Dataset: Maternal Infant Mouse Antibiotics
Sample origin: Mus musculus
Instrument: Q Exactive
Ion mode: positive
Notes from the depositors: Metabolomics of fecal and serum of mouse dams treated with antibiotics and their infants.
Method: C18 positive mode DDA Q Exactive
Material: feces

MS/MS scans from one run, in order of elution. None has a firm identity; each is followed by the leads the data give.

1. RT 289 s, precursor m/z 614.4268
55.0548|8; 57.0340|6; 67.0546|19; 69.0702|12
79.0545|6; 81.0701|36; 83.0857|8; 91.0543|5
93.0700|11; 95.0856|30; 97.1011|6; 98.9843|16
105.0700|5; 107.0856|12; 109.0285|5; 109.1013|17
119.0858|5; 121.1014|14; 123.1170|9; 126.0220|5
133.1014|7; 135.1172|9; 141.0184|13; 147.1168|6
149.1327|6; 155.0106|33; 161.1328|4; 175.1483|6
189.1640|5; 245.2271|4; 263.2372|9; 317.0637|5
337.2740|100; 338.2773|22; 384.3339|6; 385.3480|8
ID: Best ion formula, uncertain: C33H60NO9+. Estimated probability 0.55.
Fragment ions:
- 55.0548: C4H7+
- 57.0340: C3H5O+
- 67.0546: C5H7+
- 69.0702: C5H9+
- 79.0545: C6H7+
- 81.0701: C6H9+
- 83.0857: C6H11+
- 91.0543: C7H7+
- 93.0700: C7H9+
- 95.0856: C7H11+
- 97.1011: C7H13+
- 105.0700: C8H9+
- 107.0856: C8H11+
- 109.0285: C6H5O2+
- 109.1013: C8H13+
- 119.0858: C9H11+
- 121.1014: C9H13+
- 123.1170: C9H15+
- 133.1014: C10H13+
- 135.1172: C10H15+
- 141.0184: C6H5O4+
- 147.1168: C11H15+
- 149.1327: C11H17+
- 175.1483: C13H19+
- 189.1640: C14H21+
- 245.2271: C18H29+
- 263.2372: C18H31O+
- 337.2740: C21H37O3+
- 385.3480: C27H45O+

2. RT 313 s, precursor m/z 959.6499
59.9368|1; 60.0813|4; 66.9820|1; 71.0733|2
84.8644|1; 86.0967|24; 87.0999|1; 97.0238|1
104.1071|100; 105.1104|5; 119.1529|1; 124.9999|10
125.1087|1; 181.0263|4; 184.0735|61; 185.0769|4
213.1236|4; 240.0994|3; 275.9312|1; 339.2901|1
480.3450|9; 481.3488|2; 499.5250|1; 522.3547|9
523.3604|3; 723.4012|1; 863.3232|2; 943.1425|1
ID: Fragments with one fitting formula: 104.1071 C5H14NO+, 86.0967 C5H12N+. Commonly read as 104.1071 (choline), though other structures fit.

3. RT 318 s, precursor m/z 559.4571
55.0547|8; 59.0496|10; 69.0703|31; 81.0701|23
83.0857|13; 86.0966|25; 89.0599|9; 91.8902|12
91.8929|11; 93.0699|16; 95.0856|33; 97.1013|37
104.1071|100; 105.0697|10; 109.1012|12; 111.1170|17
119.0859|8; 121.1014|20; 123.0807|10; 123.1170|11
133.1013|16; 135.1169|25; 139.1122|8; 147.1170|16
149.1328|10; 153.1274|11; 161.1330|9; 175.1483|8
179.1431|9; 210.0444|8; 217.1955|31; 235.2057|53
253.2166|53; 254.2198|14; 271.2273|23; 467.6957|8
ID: Fragments with one fitting formula: 161.1330 C12H17+, 153.1274 C10H17O+, 149.1328 C11H17+, 147.1170 C11H15+, 139.1122 C9H15O+, 135.1169 C10H15+, 133.1013 C10H13+, 123.1170 C9H15+, 123.0807 C8H11O+, 121.1014 C9H13+, 119.0859 C9H11+, 111.1170 C8H15+, 109.1012 C8H13+, 105.0697 C8H9+, 104.1071 C5H14NO+, 97.1013 C7H13+, 95.0856 C7H11+, 93.0699 C7H9+, 89.0599 C4H9O2+, 86.0966 C5H12N+, 83.0857 C6H11+, 81.0701 C6H9+, 69.0703 C5H9+, 59.0496 C3H7O+, 55.0547 C4H7+. Commonly read as 104.1071 (choline), though other structures fit.

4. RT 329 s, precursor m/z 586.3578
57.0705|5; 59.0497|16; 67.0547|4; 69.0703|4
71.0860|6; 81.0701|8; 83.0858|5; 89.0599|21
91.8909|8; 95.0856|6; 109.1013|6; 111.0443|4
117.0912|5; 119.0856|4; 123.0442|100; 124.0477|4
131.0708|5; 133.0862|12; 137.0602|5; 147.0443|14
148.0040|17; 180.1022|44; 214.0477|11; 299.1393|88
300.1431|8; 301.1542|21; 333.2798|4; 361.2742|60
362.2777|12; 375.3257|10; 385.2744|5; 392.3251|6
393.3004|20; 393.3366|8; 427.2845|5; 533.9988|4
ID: Fragments with one fitting formula: 137.0602 C8H9O2+, 133.0862 C6H13O3+, 131.0708 C6H11O3+, 123.0442 C7H7O2+, 109.1013 C8H13+, 95.0856 C7H11+, 89.0599 C4H9O2+, 81.0701 C6H9+, 71.0860 C5H11+, 59.0497 C3H7O+, 57.0705 C4H9+. Commonly read as 89.0599 (polyethylene glycol unit), though other structures fit.

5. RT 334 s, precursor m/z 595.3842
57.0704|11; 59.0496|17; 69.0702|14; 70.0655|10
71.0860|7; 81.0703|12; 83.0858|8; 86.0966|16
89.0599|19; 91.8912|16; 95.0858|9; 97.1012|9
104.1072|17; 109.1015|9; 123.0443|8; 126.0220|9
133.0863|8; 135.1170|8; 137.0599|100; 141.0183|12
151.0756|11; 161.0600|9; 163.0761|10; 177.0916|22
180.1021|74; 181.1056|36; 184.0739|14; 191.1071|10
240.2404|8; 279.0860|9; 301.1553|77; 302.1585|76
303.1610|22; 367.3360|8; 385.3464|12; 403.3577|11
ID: Fragments with one fitting formula: 151.0756 C9H11O2+, 141.0183 C6H5O4+, 137.0599 C8H9O2+, 135.1170 C10H15+, 133.0863 C6H13O3+, 123.0443 C7H7O2+, 109.1015 C8H13+, 104.1072 C5H14NO+, 97.1012 C7H13+, 95.0858 C7H11+, 89.0599 C4H9O2+, 86.0966 C5H12N+, 83.0858 C6H11+, 81.0703 C6H9+, 71.0860 C5H11+, 70.0655 C4H8N+, 69.0702 C5H9+, 59.0496 C3H7O+, 57.0704 C4H9+. Commonly read as 104.1072 (choline), 89.0599 (polyethylene glycol unit), though other structures fit.

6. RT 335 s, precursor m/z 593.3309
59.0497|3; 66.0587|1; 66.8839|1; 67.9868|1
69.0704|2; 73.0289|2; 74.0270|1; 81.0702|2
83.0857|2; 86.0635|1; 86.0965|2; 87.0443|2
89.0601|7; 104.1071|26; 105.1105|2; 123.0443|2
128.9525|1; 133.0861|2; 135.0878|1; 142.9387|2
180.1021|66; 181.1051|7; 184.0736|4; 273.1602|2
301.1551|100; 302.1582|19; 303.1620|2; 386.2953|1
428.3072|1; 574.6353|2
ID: Fragments with one fitting formula: 104.1071 C5H14NO+, 89.0601 C4H9O2+. Commonly read as 104.1071 (choline), though other structures fit.

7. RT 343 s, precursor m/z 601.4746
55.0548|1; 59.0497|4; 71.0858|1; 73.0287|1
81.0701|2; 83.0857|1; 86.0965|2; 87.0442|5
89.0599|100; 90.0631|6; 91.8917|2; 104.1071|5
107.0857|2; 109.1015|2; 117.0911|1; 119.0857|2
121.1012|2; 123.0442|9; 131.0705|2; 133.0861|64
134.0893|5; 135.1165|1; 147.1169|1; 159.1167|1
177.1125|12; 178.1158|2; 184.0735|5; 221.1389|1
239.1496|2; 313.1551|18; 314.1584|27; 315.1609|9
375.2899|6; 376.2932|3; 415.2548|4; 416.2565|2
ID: [M+NH4]+ of C30H62O10; a weak lead is Polidocanol, CCCCCCCCCCCCOCCOCCOCCOCCOCCOCCOCCOCCOCCO or something close to it. What was isolated is the M+1 isotope of that ion. Estimated probability 0.66.

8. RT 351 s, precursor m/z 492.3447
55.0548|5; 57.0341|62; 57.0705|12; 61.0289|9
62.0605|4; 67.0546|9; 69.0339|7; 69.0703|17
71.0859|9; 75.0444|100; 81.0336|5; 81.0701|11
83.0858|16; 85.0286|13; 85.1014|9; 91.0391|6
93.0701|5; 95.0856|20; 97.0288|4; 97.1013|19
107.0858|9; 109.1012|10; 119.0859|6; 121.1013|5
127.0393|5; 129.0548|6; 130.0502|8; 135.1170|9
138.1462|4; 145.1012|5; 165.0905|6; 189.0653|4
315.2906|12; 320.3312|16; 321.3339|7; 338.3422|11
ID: Fragments with one fitting formula: 135.1170 C10H15+, 130.0502 C5H8NO3+, 129.0548 C6H9O3+, 127.0393 C6H7O3+, 121.1013 C9H13+, 119.0859 C9H11+, 109.1012 C8H13+, 107.0858 C8H11+, 97.1013 C7H13+, 95.0856 C7H11+, 93.0701 C7H9+, 91.0391 C3H7O3+, 85.1014 C6H13+, 85.0286 C4H5O2+, 83.0858 C6H11+, 81.0701 C6H9+, 81.0336 C5H5O+, 75.0444 C3H7O2+, 71.0859 C5H11+, 69.0703 C5H9+, 69.0339 C4H5O+, 67.0546 C5H7+, 61.0289 C2H5O2+, 57.0341 C3H5O+. Candidate ion formulas, none certain: C25H51NO6P+ (96% of fragment height).

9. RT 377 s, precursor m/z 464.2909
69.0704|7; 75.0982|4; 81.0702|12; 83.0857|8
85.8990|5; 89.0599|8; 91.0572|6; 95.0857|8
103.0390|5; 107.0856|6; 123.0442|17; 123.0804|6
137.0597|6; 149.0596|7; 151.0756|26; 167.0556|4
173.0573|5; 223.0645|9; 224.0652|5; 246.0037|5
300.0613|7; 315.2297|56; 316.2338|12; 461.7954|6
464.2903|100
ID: Fragments with one fitting formula: 151.0756 C9H11O2+, 123.0804 C8H11O+, 123.0442 C7H7O2+, 107.0856 C8H11+, 103.0390 C4H7O3+, 95.0857 C7H11+, 89.0599 C4H9O2+, 83.0857 C6H11+, 81.0702 C6H9+, 69.0704 C5H9+.

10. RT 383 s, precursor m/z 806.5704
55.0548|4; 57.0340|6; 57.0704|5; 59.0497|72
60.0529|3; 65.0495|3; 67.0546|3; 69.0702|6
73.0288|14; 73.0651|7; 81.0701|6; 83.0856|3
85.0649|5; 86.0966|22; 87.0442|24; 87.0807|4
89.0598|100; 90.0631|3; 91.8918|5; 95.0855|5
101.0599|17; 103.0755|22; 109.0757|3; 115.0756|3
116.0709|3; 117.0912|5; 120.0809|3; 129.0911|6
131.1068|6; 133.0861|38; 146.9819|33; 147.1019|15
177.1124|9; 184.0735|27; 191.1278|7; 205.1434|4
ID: Likely the lipid PC 38:6 (C46H80NO8P, [M+H]+). A better scan would help confirm this. Estimated probability 0.76.
Fragment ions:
- 55.0548: C4H7+
- 57.0340: C3H5O+
- 57.0704: C4H9+
- 59.0497: C3H7O+
- 69.0702: C5H9+
- 73.0288: C3H5O2+
- 73.0651: C4H9O+
- 81.0701: C6H9+
- 85.0649: C5H9O+
- 86.0966: C5H12N+
- 87.0442: C4H7O2+
- 95.0855: C7H11+
- 101.0599: C5H9O2+
- 103.0755: C5H11O2+
- 117.0912: C6H13O2+
- 129.0911: C7H13O2+
- 131.1068: C7H15O2+
- 147.1019: C7H15O3+
- 184.0735: C5H15NO4P+
- 191.1278: C9H19O4+

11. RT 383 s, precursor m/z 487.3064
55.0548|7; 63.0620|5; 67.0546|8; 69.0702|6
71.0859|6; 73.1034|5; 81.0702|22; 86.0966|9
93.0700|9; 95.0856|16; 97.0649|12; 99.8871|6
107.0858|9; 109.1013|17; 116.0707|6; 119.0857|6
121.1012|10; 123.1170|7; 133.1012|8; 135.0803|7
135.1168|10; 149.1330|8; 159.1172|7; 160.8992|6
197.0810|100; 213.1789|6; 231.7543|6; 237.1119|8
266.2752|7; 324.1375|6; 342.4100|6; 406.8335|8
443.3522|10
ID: Best ion formula, uncertain: C29H43O6+. Estimated probability 0.79.
Fragment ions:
- 55.0548: C4H7+
- 67.0546: C5H7+
- 69.0702: C5H9+
- 71.0859: C5H11+
- 81.0702: C6H9+
- 93.0700: C7H9+
- 95.0856: C7H11+
- 97.0649: C6H9O+
- 107.0858: C8H11+
- 109.1013: C8H13+
- 119.0857: C9H11+
- 121.1012: C9H13+
- 123.1170: C9H15+
- 133.1012: C10H13+
- 135.0803: C9H11O+
- 135.1168: C10H15+
- 149.1330: C11H17+
- 159.1172: C12H15+
- 197.0810: C10H13O4+
- 237.1119: C13H17O4+

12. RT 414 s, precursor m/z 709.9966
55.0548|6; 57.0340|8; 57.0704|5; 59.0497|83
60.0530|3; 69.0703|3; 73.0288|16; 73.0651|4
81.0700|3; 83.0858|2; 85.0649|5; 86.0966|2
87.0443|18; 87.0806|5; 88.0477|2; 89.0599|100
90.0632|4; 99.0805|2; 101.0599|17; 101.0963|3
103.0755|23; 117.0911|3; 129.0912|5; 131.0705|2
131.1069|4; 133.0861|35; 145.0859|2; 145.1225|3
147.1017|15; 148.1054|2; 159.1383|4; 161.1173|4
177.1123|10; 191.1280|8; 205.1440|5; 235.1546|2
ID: Fragments with one fitting formula: 147.1017 C7H15O3+, 133.0861 C6H13O3+, 103.0755 C5H11O2+, 101.0599 C5H9O2+, 89.0599 C4H9O2+, 87.0806 C5H11O+, 87.0443 C4H7O2+, 73.0288 C3H5O2+, 59.0497 C3H7O+, 57.0704 C4H9+, 57.0340 C3H5O+. Commonly read as 133.0861 (polyethylene glycol unit), 89.0599 (polyethylene glycol unit), though other structures fit.

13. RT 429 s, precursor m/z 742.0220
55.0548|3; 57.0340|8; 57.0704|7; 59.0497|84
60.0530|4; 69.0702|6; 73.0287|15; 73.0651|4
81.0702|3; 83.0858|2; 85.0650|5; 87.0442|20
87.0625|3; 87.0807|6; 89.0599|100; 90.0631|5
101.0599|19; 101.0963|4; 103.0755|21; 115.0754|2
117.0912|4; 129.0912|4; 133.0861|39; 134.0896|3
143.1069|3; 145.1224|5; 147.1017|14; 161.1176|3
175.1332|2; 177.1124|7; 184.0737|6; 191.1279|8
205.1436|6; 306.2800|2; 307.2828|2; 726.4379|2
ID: Fragments with one fitting formula: 147.1017 C7H15O3+, 133.0861 C6H13O3+, 103.0755 C5H11O2+, 101.0599 C5H9O2+, 89.0599 C4H9O2+, 87.0807 C5H11O+, 87.0442 C4H7O2+, 73.0287 C3H5O2+, 69.0702 C5H9+, 59.0497 C3H7O+, 57.0704 C4H9+, 57.0340 C3H5O+. Commonly read as 133.0861 (polyethylene glycol unit), 89.0599 (polyethylene glycol unit), though other structures fit.

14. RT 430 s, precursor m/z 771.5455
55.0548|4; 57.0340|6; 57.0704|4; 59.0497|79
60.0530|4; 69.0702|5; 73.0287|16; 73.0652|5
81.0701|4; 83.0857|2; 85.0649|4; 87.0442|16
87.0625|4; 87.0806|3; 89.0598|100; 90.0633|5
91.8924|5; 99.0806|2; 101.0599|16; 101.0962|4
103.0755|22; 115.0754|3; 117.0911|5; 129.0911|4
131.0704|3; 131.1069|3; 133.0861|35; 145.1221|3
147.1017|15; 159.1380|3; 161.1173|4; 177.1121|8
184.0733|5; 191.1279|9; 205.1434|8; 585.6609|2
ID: Fragments with one fitting formula: 147.1017 C7H15O3+, 133.0861 C6H13O3+, 103.0755 C5H11O2+, 101.0599 C5H9O2+, 89.0598 C4H9O2+, 87.0442 C4H7O2+, 73.0652 C4H9O+, 73.0287 C3H5O2+, 59.0497 C3H7O+, 57.0340 C3H5O+. Commonly read as 133.0861 (polyethylene glycol unit), 89.0598 (polyethylene glycol unit), though other structures fit.

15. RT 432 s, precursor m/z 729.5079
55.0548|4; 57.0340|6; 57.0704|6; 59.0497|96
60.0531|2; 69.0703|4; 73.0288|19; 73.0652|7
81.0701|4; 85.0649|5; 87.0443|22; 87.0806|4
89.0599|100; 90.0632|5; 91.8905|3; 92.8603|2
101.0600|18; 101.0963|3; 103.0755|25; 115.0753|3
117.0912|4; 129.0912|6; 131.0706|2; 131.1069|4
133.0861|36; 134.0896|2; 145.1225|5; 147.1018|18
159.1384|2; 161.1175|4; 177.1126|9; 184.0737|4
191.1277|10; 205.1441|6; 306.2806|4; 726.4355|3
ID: Candidate ion formulas, none certain: C40H74O9P+ (97% of fragment height). The first would be C40H73O9P as [M+H]+. If C40H74O9P+: fragments: 205.1441 C10H21O4+, 191.1277 C9H19O4+, 161.1175 C8H17O3+, 147.1018 C7H15O3+, 145.1225 C8H17O2+, 131.1069 C7H15O2+, 129.0912 C7H13O2+, 103.0755 C5H11O2+, 101.0600 C5H9O2+, 87.0443 C4H7O2+, 85.0649 C5H9O+, 81.0701 C6H9+, 73.0652 C4H9O+, 73.0288 C3H5O2+, 59.0497 C3H7O+, 57.0704 C4H9+, 57.0340 C3H5O+.

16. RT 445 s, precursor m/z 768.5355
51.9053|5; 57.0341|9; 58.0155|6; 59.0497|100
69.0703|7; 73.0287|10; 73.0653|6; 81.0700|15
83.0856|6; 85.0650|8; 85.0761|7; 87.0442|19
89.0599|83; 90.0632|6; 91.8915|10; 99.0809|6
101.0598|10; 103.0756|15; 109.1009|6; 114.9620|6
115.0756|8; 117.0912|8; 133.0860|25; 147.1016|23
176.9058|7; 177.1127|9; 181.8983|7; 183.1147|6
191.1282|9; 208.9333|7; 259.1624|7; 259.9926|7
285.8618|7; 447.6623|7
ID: Fragments with one fitting formula: 147.1016 C7H15O3+, 133.0860 C6H13O3+, 117.0912 C6H13O2+, 115.0756 C6H11O2+, 109.1009 C8H13+, 103.0756 C5H11O2+, 101.0598 C5H9O2+, 99.0809 C6H11O+, 89.0599 C4H9O2+, 87.0442 C4H7O2+, 85.0761 C4H9N2+, 85.0650 C5H9O+, 83.0856 C6H11+, 81.0700 C6H9+, 73.0653 C4H9O+, 73.0287 C3H5O2+, 69.0703 C5H9+, 59.0497 C3H7O+. Commonly read as 133.0860 (polyethylene glycol unit), 89.0599 (polyethylene glycol unit), though other structures fit.
